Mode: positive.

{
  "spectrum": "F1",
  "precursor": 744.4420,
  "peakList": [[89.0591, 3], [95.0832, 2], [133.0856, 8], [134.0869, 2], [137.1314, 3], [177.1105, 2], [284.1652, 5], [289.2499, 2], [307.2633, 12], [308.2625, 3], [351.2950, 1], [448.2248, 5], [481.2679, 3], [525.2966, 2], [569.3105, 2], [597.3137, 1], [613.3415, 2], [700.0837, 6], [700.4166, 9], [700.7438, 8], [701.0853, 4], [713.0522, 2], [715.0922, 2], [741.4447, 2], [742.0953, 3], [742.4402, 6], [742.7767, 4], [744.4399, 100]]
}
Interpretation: Small ions: 133.0856 C6H13O3+, 89.0591 C4H9O2+. Commonly read as 133.0856 (polyethylene glycol unit), 89.0591 (polyethylene glycol unit), though other structures fit. Retention time: 6.4 min.

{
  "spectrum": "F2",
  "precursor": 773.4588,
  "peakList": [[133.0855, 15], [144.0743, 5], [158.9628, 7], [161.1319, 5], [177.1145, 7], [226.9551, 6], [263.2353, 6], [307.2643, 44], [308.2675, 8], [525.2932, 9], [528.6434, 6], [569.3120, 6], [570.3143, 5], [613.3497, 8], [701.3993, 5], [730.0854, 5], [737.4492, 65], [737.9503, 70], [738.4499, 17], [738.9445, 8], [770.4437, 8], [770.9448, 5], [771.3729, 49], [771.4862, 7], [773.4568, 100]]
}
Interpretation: Small ions: 161.1319 C12H17+, 133.0855 C6H13O3+. Commonly read as 133.0855 (polyethylene glycol unit), though other structures fit. Retention time: 6.5 min.

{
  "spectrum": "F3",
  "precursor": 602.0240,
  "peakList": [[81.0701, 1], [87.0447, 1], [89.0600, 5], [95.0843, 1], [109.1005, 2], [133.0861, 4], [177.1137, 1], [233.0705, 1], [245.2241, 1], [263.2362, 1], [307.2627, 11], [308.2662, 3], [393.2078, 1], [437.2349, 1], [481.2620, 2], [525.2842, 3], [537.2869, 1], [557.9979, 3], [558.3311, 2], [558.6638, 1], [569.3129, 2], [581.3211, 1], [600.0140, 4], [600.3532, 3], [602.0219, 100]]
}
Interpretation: Small ions: 133.0861 C6H13O3+, 109.1005 C8H13+, 89.0600 C4H9O2+, 81.0701 C6H9+. Commonly read as 133.0861 (polyethylene glycol unit), 89.0600 (polyethylene glycol unit), though other structures fit. Retention time: 6.5 min.

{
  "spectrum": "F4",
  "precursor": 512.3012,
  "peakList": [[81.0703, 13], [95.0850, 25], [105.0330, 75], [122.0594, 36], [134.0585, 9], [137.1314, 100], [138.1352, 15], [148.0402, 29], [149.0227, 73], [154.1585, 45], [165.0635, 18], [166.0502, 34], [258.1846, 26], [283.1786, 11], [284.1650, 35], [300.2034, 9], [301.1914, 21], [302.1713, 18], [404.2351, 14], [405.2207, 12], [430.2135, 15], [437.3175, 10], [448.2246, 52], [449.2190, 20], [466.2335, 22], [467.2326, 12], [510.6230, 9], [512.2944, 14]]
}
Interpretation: Small ions: 154.1585 C10H20N+, 95.0850 C7H11+, 81.0703 C6H9+. Retention time: 6.6 min.

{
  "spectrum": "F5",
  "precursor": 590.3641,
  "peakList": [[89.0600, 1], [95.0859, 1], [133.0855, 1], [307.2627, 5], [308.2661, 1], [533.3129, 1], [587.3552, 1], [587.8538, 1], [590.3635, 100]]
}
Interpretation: Small ions: 133.0855 C6H13O3+, 95.0859 C7H11+, 89.0600 C4H9O2+. Commonly read as 133.0855 (polyethylene glycol unit), 89.0600 (polyethylene glycol unit), though other structures fit. Retention time: 6.7 min.

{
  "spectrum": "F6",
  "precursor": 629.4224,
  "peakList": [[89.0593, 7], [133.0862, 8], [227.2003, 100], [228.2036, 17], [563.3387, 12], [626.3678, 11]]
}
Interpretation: Small ions: 133.0862 C6H13O3+, 89.0593 C4H9O2+. Retention time: 6.8 min.

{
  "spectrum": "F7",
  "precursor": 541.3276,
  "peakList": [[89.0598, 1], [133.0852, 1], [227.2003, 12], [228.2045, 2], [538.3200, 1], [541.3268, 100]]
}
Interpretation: Small ions: 89.0598 C4H9O2+. Candidate ion formulas, none certain: C31H45N2O6+ (70% of fragment height). Retention time: 6.9 min.

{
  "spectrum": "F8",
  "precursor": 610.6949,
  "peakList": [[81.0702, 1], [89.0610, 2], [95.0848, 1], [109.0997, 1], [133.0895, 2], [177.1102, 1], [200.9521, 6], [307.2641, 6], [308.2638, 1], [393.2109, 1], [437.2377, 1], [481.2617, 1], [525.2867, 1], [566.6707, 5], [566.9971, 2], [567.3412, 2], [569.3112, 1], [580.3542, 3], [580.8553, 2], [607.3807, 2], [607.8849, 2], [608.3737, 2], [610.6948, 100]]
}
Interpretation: Small ions: 95.0848 C7H11+, 81.0702 C6H9+. Retention time: 7.5 min.

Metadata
Source given for the study: Marine Sediment
Instrument: impact
Study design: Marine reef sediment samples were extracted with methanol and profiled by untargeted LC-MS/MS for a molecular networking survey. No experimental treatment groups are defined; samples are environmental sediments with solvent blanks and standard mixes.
Run details: material: marine reef sediment; method: C18 RP-UHPLC, positive mode, Bruker maXis Impact; extract: 50% methanol
Dataset: SEED Sediment Samples Dec 2018
Tags: Marine Sediment, Reef, Soil
